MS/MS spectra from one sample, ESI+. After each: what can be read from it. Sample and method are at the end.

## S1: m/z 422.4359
strong (>30%): 184.2060 [C12H26N+] 422.4343 [C28H56NO+ precursor]
medium (5-30%): 256.2645
weak (<5%): 214.0638 284.7682 324.7854 348.7524 366.1658
Identity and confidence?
Ion formula probably C28H56NO+. Retention time: 10.5 min.
Structure candidates for C28H55NO [M+H]+, most likely first: N-octadecyldec-9-enamide, C=CCCCCCCCC(=O)NCCCCCCCCCCCCCCCCCC, p=0.09; N-decyloctadec-9-enamide, CCCCCCCCC=CCCCCCCCC(=O)NCCCCCCCCCC, p=0.07; CC=C(CC)C(O)C1CCC(C)(CC)CC(C)(CC)CNC(C)(CC)CC1(C)CC, p=0.03; something else, p=0.81

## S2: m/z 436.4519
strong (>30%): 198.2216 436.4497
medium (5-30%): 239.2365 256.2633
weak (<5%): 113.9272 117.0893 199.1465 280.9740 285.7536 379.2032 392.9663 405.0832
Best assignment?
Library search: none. Candidate ion formulas, none certain: C29H58NO+, score 0.67. The first would be C29H57NO as [M+H]+. Assuming C29H58NO+: assigned ions: 256.2633 C16H34NO+, 239.2365 C16H31O+, 198.2216 C13H28N+. Retention time: 10.5 min.

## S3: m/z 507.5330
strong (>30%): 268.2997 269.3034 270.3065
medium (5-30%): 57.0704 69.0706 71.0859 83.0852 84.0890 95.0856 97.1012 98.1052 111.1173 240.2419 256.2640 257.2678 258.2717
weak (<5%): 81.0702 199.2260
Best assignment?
Ion formula C34H68NO+; adduct and structure open. The selected precursor is its M+1 isotope peak. Retention time: 10.6 min.

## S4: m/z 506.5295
strong (>30%): 268.2999 [C18H38N+]
medium (5-30%): 269.3032
Best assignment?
Tentatively N-[(Z)-octadec-9-enyl]hexadecanamide, CCCCCCCCC=CCCCCCCCCNC(=O)CCCCCCCCCCCCCCC or a related isomer (C34H67NO, [M+H]+). Likely class: Fatty Acyls. Retention time: 10.7 min.
Structure candidates for C34H67NO [M+H]+, most likely first: N-[(Z)-octadec-9-enyl]hexadecanamide, CCCCCCCCC=CCCCCCCCCNC(=O)CCCCCCCCCCCCCCC, p=0.61; something else, p=0.39

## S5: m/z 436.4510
strong (>30%): 198.2216 [C13H28N+] 436.4523 [C29H58NO+ precursor]
medium (5-30%): 111.1159 [C8H15+] 256.2637 [C16H34NO+]
weak (<5%): 163.2043 204.7876 248.2355 329.3846 337.6814 343.2366 382.3273
Best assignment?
Ion formula probably C29H58NO+. Retention time: 10.7 min.

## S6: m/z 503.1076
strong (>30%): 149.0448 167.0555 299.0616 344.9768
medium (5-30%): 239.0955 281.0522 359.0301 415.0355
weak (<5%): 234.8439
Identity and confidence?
Reads as siloxane background ion. Retention time: 10.8 min.

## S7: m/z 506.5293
strong (>30%): 268.2997 [C18H38N+]
medium (5-30%): 269.3029
Identity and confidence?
Tentatively N-[(Z)-octadec-9-enyl]hexadecanamide, CCCCCCCCC=CCCCCCCCCNC(=O)CCCCCCCCCCCCCCC or a related isomer (C34H67NO, [M+H]+). Likely class: Fatty Acyls. Retention time: 10.8 min.
Structure candidates for C34H67NO [M+H]+, most likely first: N-[(Z)-octadec-9-enyl]hexadecanamide, CCCCCCCCC=CCCCCCCCCNC(=O)CCCCCCCCCCCCCCC, p=0.61; something else, p=0.39

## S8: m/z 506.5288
strong (>30%): 268.3002 [C18H38N+]
medium (5-30%): 269.3035
Annotation?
Tentatively N-[(Z)-octadec-9-enyl]hexadecanamide, CCCCCCCCC=CCCCCCCCCNC(=O)CCCCCCCCCCCCCCC or a related isomer (C34H67NO, [M+H]+). Likely class: Fatty Acyls. Retention time: 10.8 min.
Structure candidates for C34H67NO [M+H]+, most likely first: N-[(Z)-octadec-9-enyl]hexadecanamide, CCCCCCCCC=CCCCCCCCCNC(=O)CCCCCCCCCCCCCCC, p=0.61; something else, p=0.39

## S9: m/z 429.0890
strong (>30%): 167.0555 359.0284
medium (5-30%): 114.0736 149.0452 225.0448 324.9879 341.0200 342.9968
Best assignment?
Reads as siloxane background ion. Retention time: 10.9 min.

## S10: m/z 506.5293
strong (>30%): 268.3000 [C18H38N+]
medium (5-30%): 269.3032
weak (<5%): 256.2637 [C16H34NO+]
Annotation?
Tentatively N-[(Z)-octadec-9-enyl]hexadecanamide, CCCCCCCCC=CCCCCCCCCNC(=O)CCCCCCCCCCCCCCC or a related isomer (C34H67NO, [M+H]+). Likely class: Fatty Acyls. Retention time: 11.0 min.
Structure candidates for C34H67NO [M+H]+, most likely first: N-[(Z)-octadec-9-enyl]hexadecanamide, CCCCCCCCC=CCCCCCCCCNC(=O)CCCCCCCCCCCCCCC, p=0.61; something else, p=0.39

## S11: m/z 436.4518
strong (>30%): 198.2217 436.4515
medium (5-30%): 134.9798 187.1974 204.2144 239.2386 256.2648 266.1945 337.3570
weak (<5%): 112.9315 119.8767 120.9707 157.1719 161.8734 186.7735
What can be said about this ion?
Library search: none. Candidate ion formulas, none certain: C29H58NO+, score 0.14. Retention time: 11.0 min.

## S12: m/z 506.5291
strong (>30%): 268.3000 [C18H38N+]
medium (5-30%): 269.3032
weak (<5%): 256.2638 [C16H34NO+]
Which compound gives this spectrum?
Tentatively N-[(Z)-octadec-9-enyl]hexadecanamide, CCCCCCCCC=CCCCCCCCCNC(=O)CCCCCCCCCCCCCCC or a related isomer (C34H67NO, [M+H]+). Likely class: Fatty Acyls. Retention time: 11.0 min.
Structure candidates for C34H67NO [M+H]+, most likely first: N-[(Z)-octadec-9-enyl]hexadecanamide, CCCCCCCCC=CCCCCCCCCNC(=O)CCCCCCCCCCCCCCC, p=0.61; something else, p=0.39

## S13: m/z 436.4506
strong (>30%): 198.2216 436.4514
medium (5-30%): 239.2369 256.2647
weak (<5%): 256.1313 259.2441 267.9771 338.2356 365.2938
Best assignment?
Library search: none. Candidate ion formulas, none certain: C29H58NO+, score 0.64. The first would be C29H57NO as [M+H]+. Assuming C29H58NO+: assigned ions: 239.2369 C16H31O+, 198.2216 C13H28N+. Retention time: 11.0 min.

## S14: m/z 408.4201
strong (>30%): 170.1900 [C11H24N+] 408.4189 [C27H54NO+ precursor]
medium (5-30%): 109.0711 139.9559 211.1534 234.9071 256.2621 314.3459
weak (<5%): 402.1519
Which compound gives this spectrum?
Ion formula probably C27H54NO+. Retention time: 11.0 min.

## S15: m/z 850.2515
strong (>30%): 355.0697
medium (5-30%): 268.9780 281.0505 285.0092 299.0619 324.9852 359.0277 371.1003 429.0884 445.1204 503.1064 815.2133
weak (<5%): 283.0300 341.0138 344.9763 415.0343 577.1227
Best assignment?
Reads as siloxane background ion. Retention time: 11.0 min.

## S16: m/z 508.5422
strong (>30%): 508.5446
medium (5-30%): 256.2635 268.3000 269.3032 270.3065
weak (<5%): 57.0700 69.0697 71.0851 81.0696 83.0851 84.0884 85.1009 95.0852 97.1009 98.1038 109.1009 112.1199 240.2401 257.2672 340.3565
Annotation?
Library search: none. No formula scored well. Fragments with one fitting formula: 109.1009 C8H13+, 97.1009 C7H13+, 95.0852 C7H11+, 85.1009 C6H13+, 83.0851 C6H11+, 81.0696 C6H9+, 71.0851 C5H11+, 69.0697 C5H9+, 57.0700 C4H9+. Retention time: 11.1 min.

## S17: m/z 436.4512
strong (>30%): 198.2216 [C13H28N+] 436.4520 [C29H58NO+ precursor]
medium (5-30%): 109.1004 [C8H13+] 256.2618
weak (<5%): 111.1160 [C8H15+] 150.8316 239.2362 [C16H31O+] 245.1962 313.8270 329.7933
What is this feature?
Ion formula probably C29H58NO+. Retention time: 11.1 min.

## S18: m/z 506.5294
strong (>30%): 268.3001 [C18H38N+]
medium (5-30%): 269.3033
Which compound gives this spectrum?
Tentatively N-[(Z)-octadec-9-enyl]hexadecanamide, CCCCCCCCC=CCCCCCCCCNC(=O)CCCCCCCCCCCCCCC or a related isomer (C34H67NO, [M+H]+). Likely class: Fatty Acyls. Retention time: 11.1 min.
Structure candidates for C34H67NO [M+H]+, most likely first: N-[(Z)-octadec-9-enyl]hexadecanamide, CCCCCCCCC=CCCCCCCCCNC(=O)CCCCCCCCCCCCCCC, p=0.61; something else, p=0.39

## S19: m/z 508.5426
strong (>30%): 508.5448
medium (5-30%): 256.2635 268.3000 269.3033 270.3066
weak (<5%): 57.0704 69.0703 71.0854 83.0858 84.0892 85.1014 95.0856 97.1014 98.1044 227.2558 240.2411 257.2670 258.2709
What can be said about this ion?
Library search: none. No formula scored well. Fragments with one fitting formula: 97.1014 C7H13+, 95.0856 C7H11+, 85.1014 C6H13+, 83.0858 C6H11+, 71.0854 C5H11+, 69.0703 C5H9+. Retention time: 11.2 min.

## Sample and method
Source: Cyanobacteria
Acquired on: LTQ Orbitrap Elite
Preparation in this study: LTQ Orbitrap Elite, high-resolution Orbitrap readout; targeted and DDA MS2 and MS3 with HCD and CID fragmentation.
Run type: standard
Material: toronamide
Method: DDA MS3
Dataset: Toronamide high-resolution MS2 and MS3
